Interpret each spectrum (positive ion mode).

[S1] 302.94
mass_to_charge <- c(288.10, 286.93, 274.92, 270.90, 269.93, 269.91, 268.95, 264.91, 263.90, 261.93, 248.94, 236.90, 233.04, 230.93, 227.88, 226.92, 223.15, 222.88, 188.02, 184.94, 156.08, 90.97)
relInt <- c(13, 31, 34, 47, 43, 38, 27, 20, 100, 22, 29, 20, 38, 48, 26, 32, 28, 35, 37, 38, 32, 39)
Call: Likely inorganic or metal-containing ion. (p = 0.65). RT = 2.5 min

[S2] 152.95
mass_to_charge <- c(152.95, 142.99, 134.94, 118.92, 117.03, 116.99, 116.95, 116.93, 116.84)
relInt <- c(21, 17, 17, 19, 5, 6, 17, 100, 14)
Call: Tentative composition C3H6BrO2+. This scan alone may not settle the call. RT = 2.5 min

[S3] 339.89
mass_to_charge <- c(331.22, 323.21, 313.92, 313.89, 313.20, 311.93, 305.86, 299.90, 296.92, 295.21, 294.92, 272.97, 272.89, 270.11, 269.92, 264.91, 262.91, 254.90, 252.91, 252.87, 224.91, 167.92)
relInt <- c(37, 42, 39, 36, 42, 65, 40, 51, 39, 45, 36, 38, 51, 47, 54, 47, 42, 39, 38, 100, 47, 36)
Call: Likely inorganic or metal-containing ion. (p = 0.65). RT = 2.6 min

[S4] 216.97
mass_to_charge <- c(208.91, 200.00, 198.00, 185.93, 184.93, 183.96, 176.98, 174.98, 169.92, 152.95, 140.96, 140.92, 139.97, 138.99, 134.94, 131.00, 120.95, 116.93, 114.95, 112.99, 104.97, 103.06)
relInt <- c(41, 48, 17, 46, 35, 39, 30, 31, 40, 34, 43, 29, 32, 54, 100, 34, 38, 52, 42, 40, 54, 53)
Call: Likely inorganic or metal-containing ion. (p = 0.65). RT = 2.7 min

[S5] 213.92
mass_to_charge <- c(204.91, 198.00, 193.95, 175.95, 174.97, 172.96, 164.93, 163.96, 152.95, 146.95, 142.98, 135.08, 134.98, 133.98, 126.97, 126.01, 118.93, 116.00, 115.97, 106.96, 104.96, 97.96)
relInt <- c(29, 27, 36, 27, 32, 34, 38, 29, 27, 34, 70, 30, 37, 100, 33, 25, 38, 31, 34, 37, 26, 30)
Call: Likely inorganic or metal-containing ion. (p = 0.65). RT = 2.7 min

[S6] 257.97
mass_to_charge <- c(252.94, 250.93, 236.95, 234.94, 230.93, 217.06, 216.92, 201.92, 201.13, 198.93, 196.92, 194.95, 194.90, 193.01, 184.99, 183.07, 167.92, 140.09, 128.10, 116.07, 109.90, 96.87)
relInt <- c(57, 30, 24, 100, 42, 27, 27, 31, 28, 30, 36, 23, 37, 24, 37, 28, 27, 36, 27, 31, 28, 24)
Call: Likely inorganic or metal-containing ion. (p = 0.65). RT = 2.9 min

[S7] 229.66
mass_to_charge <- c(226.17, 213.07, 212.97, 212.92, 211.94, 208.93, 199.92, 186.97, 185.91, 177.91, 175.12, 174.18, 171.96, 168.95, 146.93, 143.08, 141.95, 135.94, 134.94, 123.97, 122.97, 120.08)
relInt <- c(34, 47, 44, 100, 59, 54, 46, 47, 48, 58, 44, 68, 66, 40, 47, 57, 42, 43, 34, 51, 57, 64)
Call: Likely inorganic or metal-containing ion. (p = 0.65). RT = 2.9 min

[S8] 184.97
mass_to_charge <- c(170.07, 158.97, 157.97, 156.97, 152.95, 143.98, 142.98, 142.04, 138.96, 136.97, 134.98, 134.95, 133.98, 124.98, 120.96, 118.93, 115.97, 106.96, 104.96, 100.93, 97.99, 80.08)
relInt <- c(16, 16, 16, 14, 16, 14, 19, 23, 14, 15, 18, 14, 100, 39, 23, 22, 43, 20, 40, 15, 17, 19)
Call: Likely inorganic or metal-containing ion. (p = 0.65). RT = 3.1 min

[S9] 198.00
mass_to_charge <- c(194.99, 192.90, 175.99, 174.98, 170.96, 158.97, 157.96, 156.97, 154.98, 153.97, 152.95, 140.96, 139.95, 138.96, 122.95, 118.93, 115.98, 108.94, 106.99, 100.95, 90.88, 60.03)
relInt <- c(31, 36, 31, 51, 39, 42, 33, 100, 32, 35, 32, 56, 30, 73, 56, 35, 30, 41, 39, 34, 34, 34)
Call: Likely inorganic or metal-containing ion. (p = 0.65). RT = 3.2 min

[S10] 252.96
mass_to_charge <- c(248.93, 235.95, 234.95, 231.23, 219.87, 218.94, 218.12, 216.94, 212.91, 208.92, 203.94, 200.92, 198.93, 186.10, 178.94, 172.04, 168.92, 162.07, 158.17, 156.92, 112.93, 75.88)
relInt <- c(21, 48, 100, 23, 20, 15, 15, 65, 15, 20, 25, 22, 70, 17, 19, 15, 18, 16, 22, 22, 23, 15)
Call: Likely inorganic or metal-containing ion. (p = 0.65). RT = 3.6 min

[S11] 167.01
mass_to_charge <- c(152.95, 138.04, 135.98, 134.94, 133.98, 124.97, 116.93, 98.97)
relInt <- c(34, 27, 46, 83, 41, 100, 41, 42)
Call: Likely inorganic or metal-containing ion. (p = 0.65). RT = 3.6 min

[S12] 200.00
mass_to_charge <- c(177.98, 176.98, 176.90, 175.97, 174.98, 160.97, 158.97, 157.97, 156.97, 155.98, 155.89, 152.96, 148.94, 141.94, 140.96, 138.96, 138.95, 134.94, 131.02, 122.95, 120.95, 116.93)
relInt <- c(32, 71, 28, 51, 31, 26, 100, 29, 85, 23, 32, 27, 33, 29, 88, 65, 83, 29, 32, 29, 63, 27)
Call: Likely inorganic or metal-containing ion. (p = 0.65). RT = 3.7 min

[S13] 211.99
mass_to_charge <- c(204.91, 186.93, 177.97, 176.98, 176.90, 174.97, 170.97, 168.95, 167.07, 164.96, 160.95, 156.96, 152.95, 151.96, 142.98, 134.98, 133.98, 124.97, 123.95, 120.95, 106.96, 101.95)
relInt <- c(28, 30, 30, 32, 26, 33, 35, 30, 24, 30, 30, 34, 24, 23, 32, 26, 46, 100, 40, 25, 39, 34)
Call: Likely inorganic or metal-containing ion. (p = 0.65). RT = 3.7 min

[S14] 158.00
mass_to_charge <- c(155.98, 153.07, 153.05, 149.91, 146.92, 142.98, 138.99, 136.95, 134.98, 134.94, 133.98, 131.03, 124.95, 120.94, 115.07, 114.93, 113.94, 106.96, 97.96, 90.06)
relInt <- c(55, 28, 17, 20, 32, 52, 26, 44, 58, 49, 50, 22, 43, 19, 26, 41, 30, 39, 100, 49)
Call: Likely inorganic or metal-containing ion. (p = 0.65). RT = 3.8 min

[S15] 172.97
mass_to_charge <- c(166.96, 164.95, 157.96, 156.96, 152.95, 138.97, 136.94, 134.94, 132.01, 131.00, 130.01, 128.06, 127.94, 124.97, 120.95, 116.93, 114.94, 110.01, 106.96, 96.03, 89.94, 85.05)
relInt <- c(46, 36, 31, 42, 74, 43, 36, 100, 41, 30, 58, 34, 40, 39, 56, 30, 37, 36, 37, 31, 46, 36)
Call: Likely inorganic or metal-containing ion. (p = 0.65). RT = 3.8 min

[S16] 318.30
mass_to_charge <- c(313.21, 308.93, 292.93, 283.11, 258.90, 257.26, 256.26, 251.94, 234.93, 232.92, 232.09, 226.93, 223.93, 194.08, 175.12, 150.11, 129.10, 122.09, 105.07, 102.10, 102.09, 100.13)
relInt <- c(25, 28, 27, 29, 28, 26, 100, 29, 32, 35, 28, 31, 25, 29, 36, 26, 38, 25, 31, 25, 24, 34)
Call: Tentative composition C18H40NO3+. RT = 3.9 min

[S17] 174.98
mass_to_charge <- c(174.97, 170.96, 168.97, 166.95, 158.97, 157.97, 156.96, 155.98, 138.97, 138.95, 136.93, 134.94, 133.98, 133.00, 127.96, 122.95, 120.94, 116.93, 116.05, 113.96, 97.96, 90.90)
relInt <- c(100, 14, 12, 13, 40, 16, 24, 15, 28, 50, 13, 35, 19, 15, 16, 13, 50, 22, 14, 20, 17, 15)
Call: Likely inorganic or metal-containing ion. (p = 0.65). RT = 4.0 min

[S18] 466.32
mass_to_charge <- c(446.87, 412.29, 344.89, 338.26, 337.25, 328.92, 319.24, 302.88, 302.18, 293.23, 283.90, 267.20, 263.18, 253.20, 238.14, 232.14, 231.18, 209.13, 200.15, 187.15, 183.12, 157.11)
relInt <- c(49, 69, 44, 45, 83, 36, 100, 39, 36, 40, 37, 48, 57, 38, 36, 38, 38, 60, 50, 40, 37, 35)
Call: Tentative composition C26H44NO6+. This scan alone may not settle the call. RT = 4.1 min

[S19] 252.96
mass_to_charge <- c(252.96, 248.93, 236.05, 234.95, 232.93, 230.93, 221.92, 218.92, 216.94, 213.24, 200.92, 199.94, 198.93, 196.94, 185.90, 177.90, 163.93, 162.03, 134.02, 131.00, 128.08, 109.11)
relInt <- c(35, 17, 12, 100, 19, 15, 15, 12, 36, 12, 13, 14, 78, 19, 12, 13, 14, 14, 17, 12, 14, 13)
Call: Likely inorganic or metal-containing ion. (p = 0.65). RT = 4.1 min

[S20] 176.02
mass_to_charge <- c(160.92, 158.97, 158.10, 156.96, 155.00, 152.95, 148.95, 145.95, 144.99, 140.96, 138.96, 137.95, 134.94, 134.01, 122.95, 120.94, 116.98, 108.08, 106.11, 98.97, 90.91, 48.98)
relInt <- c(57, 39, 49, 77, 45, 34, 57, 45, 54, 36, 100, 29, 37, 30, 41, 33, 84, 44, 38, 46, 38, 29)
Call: Likely inorganic or metal-containing ion. (p = 0.65). RT = 4.5 min

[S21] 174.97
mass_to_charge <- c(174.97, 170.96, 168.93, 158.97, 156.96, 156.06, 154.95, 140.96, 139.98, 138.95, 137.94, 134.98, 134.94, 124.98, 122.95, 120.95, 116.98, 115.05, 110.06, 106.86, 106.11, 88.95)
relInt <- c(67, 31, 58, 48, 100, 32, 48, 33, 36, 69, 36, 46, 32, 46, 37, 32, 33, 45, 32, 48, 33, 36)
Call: Likely inorganic or metal-containing ion. (p = 0.65). RT = 4.6 min

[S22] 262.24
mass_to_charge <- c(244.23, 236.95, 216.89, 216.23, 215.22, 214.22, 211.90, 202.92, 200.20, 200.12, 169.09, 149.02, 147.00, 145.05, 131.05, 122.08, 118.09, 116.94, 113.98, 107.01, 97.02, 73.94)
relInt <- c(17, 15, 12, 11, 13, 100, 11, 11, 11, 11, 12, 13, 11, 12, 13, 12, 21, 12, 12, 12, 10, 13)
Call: Tentative composition C14H32NO3+. RT = 4.6 min

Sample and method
Organism listed for the study: Bryozoan and Tunicates
Instrument: maXis
Study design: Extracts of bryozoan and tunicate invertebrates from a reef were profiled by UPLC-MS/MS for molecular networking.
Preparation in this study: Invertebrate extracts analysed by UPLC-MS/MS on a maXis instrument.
Material: invertebrate extract (bryozoan or tunicate)
Method: UPLC-MS/MS, maXis
Dataset: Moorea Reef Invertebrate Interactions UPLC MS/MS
